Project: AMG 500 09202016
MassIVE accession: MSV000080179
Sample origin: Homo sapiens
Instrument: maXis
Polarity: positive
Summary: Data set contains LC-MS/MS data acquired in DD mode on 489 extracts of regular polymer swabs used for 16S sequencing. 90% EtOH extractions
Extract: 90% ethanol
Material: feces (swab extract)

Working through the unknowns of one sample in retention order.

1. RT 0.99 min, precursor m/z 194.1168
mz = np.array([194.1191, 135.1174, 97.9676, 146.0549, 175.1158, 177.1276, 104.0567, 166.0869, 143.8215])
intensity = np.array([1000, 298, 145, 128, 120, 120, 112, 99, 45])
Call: Fragments with one fitting formula: 166.0869 C9H12NO2+, 135.1174 C10H15+.

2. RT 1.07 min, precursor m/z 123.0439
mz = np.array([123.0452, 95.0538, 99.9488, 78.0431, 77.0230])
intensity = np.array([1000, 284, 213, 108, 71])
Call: C7H7O2+; most likely C7H6O2 as [M+H]+. No structure assigned.

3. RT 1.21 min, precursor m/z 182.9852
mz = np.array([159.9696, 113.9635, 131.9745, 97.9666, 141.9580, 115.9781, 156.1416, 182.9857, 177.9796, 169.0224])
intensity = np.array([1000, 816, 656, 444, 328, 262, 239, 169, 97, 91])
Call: Likely inorganic or metal-containing ion. Estimated probability 0.80.

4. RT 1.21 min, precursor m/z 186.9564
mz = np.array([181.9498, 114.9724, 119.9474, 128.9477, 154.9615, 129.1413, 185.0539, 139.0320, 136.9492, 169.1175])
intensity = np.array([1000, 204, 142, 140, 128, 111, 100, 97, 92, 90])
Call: Likely inorganic or metal-containing ion. Estimated probability 0.65.

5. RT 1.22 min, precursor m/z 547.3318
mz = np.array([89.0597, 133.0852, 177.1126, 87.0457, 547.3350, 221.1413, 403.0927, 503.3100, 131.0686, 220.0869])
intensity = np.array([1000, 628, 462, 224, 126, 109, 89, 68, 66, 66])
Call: Likely dodecaethylene glycol, OCCOCCOCCOCCOCCOCCOCCOCCOCCOCCOCCOCCO (C24H50O13, [M+H]+). Estimated probability 0.83.
Fragment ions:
  547.3350 = precursor
  177.1126 = C8H17O4+ (piece *CCOCCOCCOCCO)
  133.0852 = C6H13O3+ (piece *CCOCCOCCO)
  89.0597 = C4H9O2+ (piece *CCOCCO)
Candidates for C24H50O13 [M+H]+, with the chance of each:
  83% dodecaethylene glycol, OCCOCCOCCOCCOCCOCCOCCOCCOCCOCCOCCOCCO
  5% OCCOCCOCCOCCOCCOCCCCOCCOCCOCCOCCOCCOO
  12% something else

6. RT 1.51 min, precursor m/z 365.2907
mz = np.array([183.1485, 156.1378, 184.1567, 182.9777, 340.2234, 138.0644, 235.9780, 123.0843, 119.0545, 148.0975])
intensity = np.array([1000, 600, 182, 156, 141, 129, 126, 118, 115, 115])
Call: Ion formula probably C20H37N4O2+. Estimated probability 0.53.
Fragment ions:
  183.1485 = C10H19N2O+
  156.1378 = C9H18NO+

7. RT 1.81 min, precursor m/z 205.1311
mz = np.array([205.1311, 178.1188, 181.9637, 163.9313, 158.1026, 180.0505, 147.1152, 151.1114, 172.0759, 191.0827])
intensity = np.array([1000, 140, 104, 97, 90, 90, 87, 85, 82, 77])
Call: Composition C10H18N2NaO+; not identified further. A better scan would help confirm this.

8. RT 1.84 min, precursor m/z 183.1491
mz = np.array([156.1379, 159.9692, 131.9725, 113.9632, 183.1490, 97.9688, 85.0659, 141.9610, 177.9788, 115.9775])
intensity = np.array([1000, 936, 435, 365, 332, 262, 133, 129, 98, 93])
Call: C10H19N2O+; most likely C10H18N2O as [M+H]+. No structure assigned. Some main peaks are unassigned, so the spectrum may be mixed.

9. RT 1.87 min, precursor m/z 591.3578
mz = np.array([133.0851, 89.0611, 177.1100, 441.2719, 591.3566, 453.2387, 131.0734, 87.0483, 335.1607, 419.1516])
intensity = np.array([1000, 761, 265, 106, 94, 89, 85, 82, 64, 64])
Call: Likely HO-PEG13-OH, OCCOCCOCCOCCOCCOCCOCCOCCOCCOCCOCCOCCOCCO (C26H54O14, [M+H]+).

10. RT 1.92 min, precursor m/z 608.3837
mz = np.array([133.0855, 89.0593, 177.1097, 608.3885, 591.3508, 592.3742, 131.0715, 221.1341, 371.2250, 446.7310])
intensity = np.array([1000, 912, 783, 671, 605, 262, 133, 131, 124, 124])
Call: Likely HO-PEG13-OH, OCCOCCOCCOCCOCCOCCOCCOCCOCCOCCOCCOCCOCCO (C26H54O14, [M+NH4]+).

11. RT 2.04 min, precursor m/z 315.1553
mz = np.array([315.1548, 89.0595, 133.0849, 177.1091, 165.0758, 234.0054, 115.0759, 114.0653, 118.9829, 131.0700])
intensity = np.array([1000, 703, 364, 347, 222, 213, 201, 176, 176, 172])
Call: Fragments with one fitting formula: 165.0758 C6H13O5+, 131.0700 C6H11O3+, 115.0759 C6H11O2+, 89.0595 C4H9O2+. Commonly read as 89.0595 (polyethylene glycol unit), though other structures fit.

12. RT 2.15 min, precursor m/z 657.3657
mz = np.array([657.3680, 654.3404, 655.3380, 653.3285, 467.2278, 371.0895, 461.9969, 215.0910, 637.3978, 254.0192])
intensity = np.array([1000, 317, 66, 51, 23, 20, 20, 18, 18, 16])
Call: Composition C28H58NaO15+; not identified further. This ion alone may not settle the call.

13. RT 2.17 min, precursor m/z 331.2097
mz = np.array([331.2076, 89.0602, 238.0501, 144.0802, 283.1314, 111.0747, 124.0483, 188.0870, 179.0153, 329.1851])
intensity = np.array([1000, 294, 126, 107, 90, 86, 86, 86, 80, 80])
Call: Fragments with one fitting formula: 89.0602 C4H9O2+. Commonly read as 89.0602 (polyethylene glycol unit), though other structures fit.

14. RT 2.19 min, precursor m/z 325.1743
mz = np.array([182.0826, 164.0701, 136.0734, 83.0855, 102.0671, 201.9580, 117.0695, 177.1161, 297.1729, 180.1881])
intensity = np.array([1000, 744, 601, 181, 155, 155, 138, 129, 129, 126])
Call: Ion formula probably C16H25N2O5+. A better scan would help confirm this. Estimated probability 0.68.
Fragment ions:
  164.0701 = C9H10NO2+
  117.0695 = C9H9+
  83.0855 = C6H11+

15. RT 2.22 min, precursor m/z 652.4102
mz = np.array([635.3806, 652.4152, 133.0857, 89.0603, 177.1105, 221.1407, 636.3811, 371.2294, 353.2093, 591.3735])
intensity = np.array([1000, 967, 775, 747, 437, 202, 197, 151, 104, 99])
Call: Fragments with one fitting formula: 133.0857 C6H13O3+, 89.0603 C4H9O2+. Commonly read as 133.0857 (polyethylene glycol unit), 89.0603 (polyethylene glycol unit), though other structures fit.

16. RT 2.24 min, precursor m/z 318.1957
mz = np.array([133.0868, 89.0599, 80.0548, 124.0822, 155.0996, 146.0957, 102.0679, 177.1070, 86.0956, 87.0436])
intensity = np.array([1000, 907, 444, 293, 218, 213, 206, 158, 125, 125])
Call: Fragments with one fitting formula: 146.0957 C10H12N+, 89.0599 C4H9O2+, 87.0436 C4H7O2+. Commonly read as 89.0599 (polyethylene glycol unit), though other structures fit.

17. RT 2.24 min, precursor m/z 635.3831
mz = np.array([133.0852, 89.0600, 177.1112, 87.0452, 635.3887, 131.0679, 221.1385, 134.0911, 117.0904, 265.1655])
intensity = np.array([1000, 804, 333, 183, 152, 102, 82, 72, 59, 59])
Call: Likely HO-PEG14-OH, OCCOCCOCCOCCOCCOCCOCCOCCOCCOCCOCCOCCOCCOCCO (C28H58O15, [M+H]+). A better scan would help confirm this. Estimated probability 0.78.
Fragment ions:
  635.3887 = precursor
  265.1655 = C12H25O6+ (piece *CCOCCOCCOCCOCCOCCO)
  221.1385 = C10H21O5+ (piece *CCOCCOCCOCCOCCO)
  177.1112 = C8H17O4+ (piece *CCOCCOCCOCCO)
  133.0852 = C6H13O3+ (piece *CCOCCOCCO)
  117.0904 = C6H13O2+
  89.0600 = C4H9O2+ (piece *CCOCCO)
Candidates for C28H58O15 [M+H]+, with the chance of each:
  78% HO-PEG14-OH, OCCOCCOCCOCCOCCOCCOCCOCCOCCOCCOCCOCCOCCOCCO
  3% COC(COCCO)COCC(COCC(COCC(COCC(COCC(COCCO)OC)OC)OC)OC)OC
  19% something else

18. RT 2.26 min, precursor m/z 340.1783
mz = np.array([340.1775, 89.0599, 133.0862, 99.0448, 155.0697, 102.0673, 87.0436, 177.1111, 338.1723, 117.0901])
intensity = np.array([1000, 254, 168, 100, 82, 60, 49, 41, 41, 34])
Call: Fragments with one fitting formula: 133.0862 C6H13O3+, 89.0599 C4H9O2+, 87.0436 C4H7O2+. Commonly read as 133.0862 (polyethylene glycol unit), 89.0599 (polyethylene glycol unit), though other structures fit.

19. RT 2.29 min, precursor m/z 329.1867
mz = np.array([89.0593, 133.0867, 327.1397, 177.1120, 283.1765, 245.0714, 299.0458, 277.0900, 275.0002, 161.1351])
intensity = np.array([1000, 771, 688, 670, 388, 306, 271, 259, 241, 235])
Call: Ion formula probably C19H25N2O3+. A better scan would help confirm this. Some main peaks are unassigned, so the spectrum may be mixed.

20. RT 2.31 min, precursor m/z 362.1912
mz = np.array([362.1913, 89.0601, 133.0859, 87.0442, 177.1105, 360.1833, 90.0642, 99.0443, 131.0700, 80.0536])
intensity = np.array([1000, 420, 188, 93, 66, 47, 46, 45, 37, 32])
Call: Fragments with one fitting formula: 133.0859 C6H13O3+, 131.0700 C6H11O3+, 99.0443 C5H7O2+, 89.0601 C4H9O2+, 87.0442 C4H7O2+. Commonly read as 133.0859 (polyethylene glycol unit), 89.0601 (polyethylene glycol unit), though other structures fit.

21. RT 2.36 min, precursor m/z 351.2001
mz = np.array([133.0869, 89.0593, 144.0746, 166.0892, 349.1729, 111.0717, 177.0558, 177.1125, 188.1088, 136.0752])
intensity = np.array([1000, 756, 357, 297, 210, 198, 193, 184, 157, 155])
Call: Ion formula probably C16H31O8+. A better scan would help confirm this.

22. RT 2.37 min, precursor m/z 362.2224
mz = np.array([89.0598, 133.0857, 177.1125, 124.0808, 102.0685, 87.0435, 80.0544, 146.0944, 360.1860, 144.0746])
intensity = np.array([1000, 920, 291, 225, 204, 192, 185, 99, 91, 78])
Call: Fragments with one fitting formula: 133.0857 C6H13O3+, 89.0598 C4H9O2+, 87.0435 C4H7O2+. Commonly read as 133.0857 (polyethylene glycol unit), 89.0598 (polyethylene glycol unit), though other structures fit.

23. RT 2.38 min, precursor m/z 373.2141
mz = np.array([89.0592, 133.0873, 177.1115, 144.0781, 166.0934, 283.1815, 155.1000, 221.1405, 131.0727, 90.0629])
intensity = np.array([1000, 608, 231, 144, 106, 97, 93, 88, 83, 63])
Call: Likely magnesium adduct ion: MgC11H33N4O8+. Estimated probability 0.58.

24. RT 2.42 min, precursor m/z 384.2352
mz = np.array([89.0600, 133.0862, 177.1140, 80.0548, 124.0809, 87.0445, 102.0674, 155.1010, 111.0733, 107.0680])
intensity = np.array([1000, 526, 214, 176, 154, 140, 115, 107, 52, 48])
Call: Fragments with one fitting formula: 133.0862 C6H13O3+, 89.0600 C4H9O2+, 87.0445 C4H7O2+. Commonly read as 133.0862 (polyethylene glycol unit), 89.0600 (polyethylene glycol unit), though other structures fit.

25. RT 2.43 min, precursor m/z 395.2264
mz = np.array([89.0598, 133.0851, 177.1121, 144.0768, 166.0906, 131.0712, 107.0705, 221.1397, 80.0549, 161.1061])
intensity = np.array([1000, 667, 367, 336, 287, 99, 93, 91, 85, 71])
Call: Ion formula probably C18H35O9+. A better scan would help confirm this. Estimated probability 0.73.
Fragment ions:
  177.1121 = C8H17O4+
  133.0851 = C6H13O3+
  131.0712 = C6H11O3+
  107.0705 = C4H11O3+
  89.0598 = C4H9O2+

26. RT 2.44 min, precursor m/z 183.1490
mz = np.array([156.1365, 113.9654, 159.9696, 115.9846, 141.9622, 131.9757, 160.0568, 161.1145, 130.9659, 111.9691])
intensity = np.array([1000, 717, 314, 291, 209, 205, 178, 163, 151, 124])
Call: Composition C10H19N2O+; not identified further. A better scan would help confirm this. Some main peaks are unassigned, so the spectrum may be mixed.

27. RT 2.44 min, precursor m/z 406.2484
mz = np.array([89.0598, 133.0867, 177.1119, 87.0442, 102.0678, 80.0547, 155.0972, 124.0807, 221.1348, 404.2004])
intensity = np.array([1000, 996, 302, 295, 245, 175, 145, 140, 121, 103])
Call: Fragments with one fitting formula: 89.0598 C4H9O2+, 87.0442 C4H7O2+. Commonly read as 89.0598 (polyethylene glycol unit), though other structures fit.

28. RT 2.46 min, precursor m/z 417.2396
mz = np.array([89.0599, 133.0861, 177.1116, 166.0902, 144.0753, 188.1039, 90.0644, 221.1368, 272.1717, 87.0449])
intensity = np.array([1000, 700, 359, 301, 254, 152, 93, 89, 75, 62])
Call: Likely magnesium adduct ion: MgC13H37N4O9+. Estimated probability 0.59.

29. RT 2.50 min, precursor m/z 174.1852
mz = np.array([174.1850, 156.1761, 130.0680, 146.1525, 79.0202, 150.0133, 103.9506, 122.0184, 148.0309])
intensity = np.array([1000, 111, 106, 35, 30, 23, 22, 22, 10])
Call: Ion formula probably C10H24NO+.

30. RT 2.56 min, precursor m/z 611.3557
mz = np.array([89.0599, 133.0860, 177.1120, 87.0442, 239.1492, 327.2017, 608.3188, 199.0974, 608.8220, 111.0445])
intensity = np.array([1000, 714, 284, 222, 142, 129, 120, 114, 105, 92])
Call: Fragments with one fitting formula: 133.0860 C6H13O3+, 111.0445 C6H7O2+, 89.0599 C4H9O2+, 87.0442 C4H7O2+. Commonly read as 133.0860 (polyethylene glycol unit), 89.0599 (polyethylene glycol unit), though other structures fit.

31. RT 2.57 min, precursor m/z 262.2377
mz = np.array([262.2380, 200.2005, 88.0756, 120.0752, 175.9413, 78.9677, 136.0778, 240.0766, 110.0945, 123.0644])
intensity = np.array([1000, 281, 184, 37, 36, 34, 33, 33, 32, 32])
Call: Ion formula probably C14H32NO3+. Estimated probability 0.74.
Fragment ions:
  262.2380 = precursor
  200.2005 = C12H26NO+ loss of C2H6O2
  88.0756 = C4H10NO+

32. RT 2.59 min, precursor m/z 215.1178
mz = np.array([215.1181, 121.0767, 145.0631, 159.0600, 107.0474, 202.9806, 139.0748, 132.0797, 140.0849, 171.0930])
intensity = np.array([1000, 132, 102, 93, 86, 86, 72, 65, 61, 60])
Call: Ion formula probably C13H15N2O+.

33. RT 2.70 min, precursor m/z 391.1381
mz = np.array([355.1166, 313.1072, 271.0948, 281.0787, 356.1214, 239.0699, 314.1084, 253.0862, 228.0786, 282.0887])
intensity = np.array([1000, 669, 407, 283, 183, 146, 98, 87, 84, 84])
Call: Ion formula probably C20H23O8+. A better scan would help confirm this. Estimated probability 0.89.
Fragment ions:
  355.1166 = C20H19O6+ loss of 2 H2O
  313.1072 = C18H17O5+ loss of C2H6O3
  253.0862 = C16H13O3+
  239.0699 = C15H11O3+

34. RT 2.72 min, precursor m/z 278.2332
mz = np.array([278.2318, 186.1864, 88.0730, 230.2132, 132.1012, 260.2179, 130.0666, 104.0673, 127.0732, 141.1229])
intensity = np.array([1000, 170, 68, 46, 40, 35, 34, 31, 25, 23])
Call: Composition C14H32NO4+; not identified further. A better scan would help confirm this.
